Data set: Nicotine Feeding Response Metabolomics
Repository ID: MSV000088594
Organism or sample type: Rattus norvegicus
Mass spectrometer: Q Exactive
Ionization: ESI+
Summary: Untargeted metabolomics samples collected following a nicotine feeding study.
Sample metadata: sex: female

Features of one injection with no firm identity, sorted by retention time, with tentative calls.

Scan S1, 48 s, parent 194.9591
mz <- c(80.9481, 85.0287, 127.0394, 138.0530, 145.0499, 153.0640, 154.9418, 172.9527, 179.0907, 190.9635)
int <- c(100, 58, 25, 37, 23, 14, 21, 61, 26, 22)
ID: No confident match or formula.

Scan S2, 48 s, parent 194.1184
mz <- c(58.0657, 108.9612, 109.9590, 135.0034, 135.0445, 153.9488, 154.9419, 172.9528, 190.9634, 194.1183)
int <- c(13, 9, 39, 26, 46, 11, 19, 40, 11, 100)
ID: Ion formula C11H16NO2+; adduct and structure open. A better scan would help confirm this.

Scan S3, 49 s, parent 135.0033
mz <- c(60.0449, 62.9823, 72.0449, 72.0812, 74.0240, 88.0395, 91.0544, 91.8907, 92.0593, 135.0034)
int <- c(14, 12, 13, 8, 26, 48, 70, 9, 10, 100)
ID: No confident match or formula.
